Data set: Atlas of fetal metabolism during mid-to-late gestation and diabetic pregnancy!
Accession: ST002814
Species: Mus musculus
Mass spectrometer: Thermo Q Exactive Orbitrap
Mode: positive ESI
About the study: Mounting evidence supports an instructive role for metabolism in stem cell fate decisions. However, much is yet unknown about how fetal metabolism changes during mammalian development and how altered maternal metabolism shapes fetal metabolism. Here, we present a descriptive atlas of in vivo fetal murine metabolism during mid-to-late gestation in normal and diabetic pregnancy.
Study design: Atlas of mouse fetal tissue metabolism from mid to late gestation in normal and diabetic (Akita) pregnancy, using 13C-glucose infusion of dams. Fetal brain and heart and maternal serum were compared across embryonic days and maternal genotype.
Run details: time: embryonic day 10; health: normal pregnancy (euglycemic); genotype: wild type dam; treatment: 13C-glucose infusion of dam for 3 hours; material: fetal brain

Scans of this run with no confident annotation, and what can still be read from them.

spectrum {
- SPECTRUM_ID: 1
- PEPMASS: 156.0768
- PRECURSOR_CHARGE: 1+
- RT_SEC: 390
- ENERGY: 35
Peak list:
m/z 93.046 intensité 4 "C5H5N2+ loss of CH5NO2"
m/z 95.061 intensité 5 "C5H7N2+ loss of CH3NO2"
m/z 97.066 intensité 5
m/z 103.995 intensité 3
m/z 110.072 intensité 100 "C5H8N3+ histidine immonium"
m/z 121.964 intensité 3
m/z 156.077 intensité 26 "C6H10N3O2+ (precursor)"
}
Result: [M+H]+ of C6H9N3O2, probably histidine, NC(Cc1c[nH]cn1)C(=O)O. Likely class: Carboxylic acids and derivatives. Estimated probability 0.89.
Possible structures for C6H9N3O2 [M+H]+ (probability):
histidine, NC(Cc1c[nH]cn1)C(=O)O (89%)
something else (11%)

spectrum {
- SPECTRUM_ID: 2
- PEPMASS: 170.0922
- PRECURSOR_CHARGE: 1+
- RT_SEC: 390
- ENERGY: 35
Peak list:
m/z 83.061 intensité 3
m/z 96.069 intensité 3
m/z 109.076 intensité 16 "C6H9N2+ loss of CH3NO2"
m/z 124.087 intensité 100 "C6H10N3+ loss of CH2O2"
m/z 170.093 intensité 37 "C7H12N3O2+ (precursor)"
}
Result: [M+H]+ of C7H11N3O2, probably 1-Methyl-L-histidine, Cn1cnc(CC(N)C(=O)O)c1. Likely class: Carboxylic acids and derivatives. Estimated probability 0.79.
Possible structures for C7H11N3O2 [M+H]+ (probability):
1-Methyl-L-histidine, Cn1cnc(CC(N)C(=O)O)c1 (79%)
3-methylhistidine, Cn1cncc1CC(N)C(=O)O (4%)
something else (17%)

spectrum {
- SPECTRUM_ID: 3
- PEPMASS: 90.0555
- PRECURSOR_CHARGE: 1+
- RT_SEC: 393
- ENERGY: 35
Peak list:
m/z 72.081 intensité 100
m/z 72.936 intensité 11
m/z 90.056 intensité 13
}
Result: The ion is C3H8NO2+. This scan alone may not settle the call. Much of the strong signal is not assigned to this ion.

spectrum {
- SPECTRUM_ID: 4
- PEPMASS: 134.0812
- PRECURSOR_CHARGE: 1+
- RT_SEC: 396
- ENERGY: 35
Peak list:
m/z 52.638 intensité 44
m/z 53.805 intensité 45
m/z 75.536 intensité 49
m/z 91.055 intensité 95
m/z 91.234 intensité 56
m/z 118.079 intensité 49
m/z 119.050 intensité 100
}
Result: The ion is C5H12NO3+. Much of the strong signal is not assigned to this ion.

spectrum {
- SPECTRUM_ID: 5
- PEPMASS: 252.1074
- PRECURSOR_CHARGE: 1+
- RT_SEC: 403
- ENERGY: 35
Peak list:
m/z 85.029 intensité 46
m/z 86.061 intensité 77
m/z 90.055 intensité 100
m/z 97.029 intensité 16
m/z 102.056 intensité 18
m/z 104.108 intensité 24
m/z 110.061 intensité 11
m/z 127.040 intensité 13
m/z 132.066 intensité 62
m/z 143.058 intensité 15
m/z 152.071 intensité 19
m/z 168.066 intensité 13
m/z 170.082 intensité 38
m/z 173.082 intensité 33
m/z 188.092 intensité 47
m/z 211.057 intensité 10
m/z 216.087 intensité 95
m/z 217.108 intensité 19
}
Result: Precursor loses 2 H2O to 216.087, CH2O2 + H2O to 188.092, C6H10O5 to 90.055. Small ions: 152.071 C8H10NO2+, 132.066 C5H10NO3+, 110.061 C6H8NO+, 104.108 C5H14NO+, 102.056 C4H8NO2+, 97.029 C5H5O2+, 90.055 C3H8NO2+, 86.061 C4H8NO+, 85.029 C4H5O2+. Formula: undetermined. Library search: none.

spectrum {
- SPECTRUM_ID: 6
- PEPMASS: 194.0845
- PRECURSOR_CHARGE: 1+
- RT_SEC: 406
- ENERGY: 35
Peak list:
m/z 59.050 intensité 2
m/z 71.074 intensité 4
m/z 72.081 intensité 57 "C4H10N+ loss of C3H6O3S"
m/z 87.045 intensité 6 "C4H7O2+ loss of C3H9NOS"
m/z 123.011 intensité 28 "C3H7O3S+ loss of C4H9N"
m/z 135.044 intensité 8
m/z 141.022 intensité 5
m/z 147.080 intensité 12
m/z 160.931 intensité 1
m/z 194.085 intensité 100 "C7H16NO3S+ (precursor)"
}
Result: Best ion formula, uncertain: C7H16NO3S+. Estimated probability 0.77.

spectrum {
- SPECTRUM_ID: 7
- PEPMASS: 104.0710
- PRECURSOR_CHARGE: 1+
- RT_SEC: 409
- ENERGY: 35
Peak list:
m/z 57.034 intensité 16 "C3H5O+ loss of CH5NO"
m/z 58.066 intensité 86 "C3H8N+ loss of CH2O2"
m/z 77.032 intensité 3
m/z 86.061 intensité 100 "C4H8NO+ loss of H2O"
m/z 104.071 intensité 70 "C4H10NO2+ (precursor)"
}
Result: [M+H]+ of C4H9NO2; best candidate, uncertain: 3-aminoisobutanoic acid, CC(CN)C(=O)O. Estimated probability 0.70.
Possible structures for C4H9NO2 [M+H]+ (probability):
3-aminoisobutanoic acid, CC(CN)C(=O)O (70%)
something else (30%)

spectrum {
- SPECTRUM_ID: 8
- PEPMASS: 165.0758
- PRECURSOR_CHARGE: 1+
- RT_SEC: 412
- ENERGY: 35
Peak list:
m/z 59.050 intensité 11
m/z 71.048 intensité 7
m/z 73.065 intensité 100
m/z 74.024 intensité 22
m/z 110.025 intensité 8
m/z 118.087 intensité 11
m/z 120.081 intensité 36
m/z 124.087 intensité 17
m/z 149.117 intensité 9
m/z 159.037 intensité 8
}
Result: Small ions: 73.065 C4H9O+, 59.050 C3H7O+. Formula: undetermined. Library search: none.

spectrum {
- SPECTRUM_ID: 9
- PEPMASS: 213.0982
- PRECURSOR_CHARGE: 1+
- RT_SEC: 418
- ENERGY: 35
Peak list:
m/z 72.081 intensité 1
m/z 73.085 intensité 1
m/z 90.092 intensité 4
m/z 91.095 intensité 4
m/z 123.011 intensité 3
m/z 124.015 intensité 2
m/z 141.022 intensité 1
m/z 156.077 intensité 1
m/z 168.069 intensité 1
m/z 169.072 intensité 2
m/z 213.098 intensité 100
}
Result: The ion is C7H18NO4S+. What was isolated is the M+1 isotope of that ion.

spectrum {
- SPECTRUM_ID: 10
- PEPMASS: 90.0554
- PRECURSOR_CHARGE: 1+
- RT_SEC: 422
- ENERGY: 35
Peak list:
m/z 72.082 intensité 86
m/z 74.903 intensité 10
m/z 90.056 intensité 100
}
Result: The ion is C3H8NO2+. This scan alone may not settle the call.

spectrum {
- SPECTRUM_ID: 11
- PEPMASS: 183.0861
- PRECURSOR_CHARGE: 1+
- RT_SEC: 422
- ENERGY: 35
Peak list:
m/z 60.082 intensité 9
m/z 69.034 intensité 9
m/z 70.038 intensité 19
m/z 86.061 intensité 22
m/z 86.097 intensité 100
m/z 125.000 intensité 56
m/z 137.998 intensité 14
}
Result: Small ions: 86.061 C4H8NO+, 69.034 C4H5O+, 60.082 C3H10N+. Formula: undetermined. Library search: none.

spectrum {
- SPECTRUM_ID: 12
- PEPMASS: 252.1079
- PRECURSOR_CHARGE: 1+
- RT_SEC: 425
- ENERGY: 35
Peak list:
m/z 55.989 intensité 23
m/z 86.061 intensité 32 "C4H8NO+ loss of C5H10O6"
m/z 90.056 intensité 52 "C3H8NO2+ loss of C6H10O5"
m/z 104.108 intensité 45 "C5H14NO+ loss of C4H4O6"
m/z 170.082 intensité 25 "C8H12NO3+ loss of CH6O4"
m/z 173.082 intensité 100 "C8H13O4+ loss of CH5NO3"
m/z 216.087 intensité 63 "C9H14NO5+ loss of 2 H2O"
m/z 217.107 intensité 33
}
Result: [M+H]+ of C9H17NO7; a weak lead is CC(NC(C=O)C(O)C(O)C(O)CO)C(=O)O or something close to it. Estimated probability 0.54.
Possible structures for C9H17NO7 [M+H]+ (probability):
CC(NC(C=O)C(O)C(O)C(O)CO)C(=O)O (50%)
N-(1-deoxy-fructopyranos-1-yl)-alanine betaine, CC(NCC1(O)OCC(O)C(O)C1O)C(=O)O (12%)
N-(1-Deoxy-1-fructosyl)alanine, CC(NCC1(O)OC(CO)C(O)C1O)C(=O)O (5%)
CC(NC1OC(CO)C(O)C(O)C1O)C(=O)O (3%)
something else (30%)

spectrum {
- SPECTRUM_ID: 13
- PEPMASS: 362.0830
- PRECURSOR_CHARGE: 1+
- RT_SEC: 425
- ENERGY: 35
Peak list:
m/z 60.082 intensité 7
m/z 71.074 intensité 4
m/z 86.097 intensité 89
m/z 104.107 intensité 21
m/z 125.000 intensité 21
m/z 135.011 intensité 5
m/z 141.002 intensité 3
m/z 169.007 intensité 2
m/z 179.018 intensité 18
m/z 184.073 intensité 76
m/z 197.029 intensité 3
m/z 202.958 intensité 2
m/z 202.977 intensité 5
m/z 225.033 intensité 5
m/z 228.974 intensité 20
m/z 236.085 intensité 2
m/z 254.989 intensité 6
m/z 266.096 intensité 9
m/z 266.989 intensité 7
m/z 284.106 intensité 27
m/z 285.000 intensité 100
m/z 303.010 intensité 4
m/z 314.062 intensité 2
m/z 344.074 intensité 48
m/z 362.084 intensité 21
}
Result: Precursor loses H2O to 344.074. Small ions: 104.107 C5H14NO+, 86.097 C5H12N+, 60.082 C3H10N+. Formula: undetermined. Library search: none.

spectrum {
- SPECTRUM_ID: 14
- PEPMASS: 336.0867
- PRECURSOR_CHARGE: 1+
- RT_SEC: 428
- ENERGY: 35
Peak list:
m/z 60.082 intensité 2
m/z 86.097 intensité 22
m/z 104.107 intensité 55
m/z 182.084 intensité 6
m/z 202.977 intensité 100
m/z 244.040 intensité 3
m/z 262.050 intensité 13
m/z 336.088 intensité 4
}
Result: Small ions: 104.107 C5H14NO+, 86.097 C5H12N+. Candidate ion formulas, none certain: C14H19NNaO5S+, score 0.13. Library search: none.

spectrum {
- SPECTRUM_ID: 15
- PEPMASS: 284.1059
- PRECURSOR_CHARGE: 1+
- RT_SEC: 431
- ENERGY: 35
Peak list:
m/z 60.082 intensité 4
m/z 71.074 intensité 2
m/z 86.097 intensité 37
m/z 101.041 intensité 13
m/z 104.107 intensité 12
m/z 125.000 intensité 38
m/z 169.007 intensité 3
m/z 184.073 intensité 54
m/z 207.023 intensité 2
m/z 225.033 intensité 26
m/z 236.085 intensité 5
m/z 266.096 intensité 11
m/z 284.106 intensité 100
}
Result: Precursor loses H2O to 266.096, C3H9N to 225.033. Small ions: 104.107 C5H14NO+, 86.097 C5H12N+, 60.082 C3H10N+. Candidate ion formulas, none certain: C13H19NO4P+, score 0.46. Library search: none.
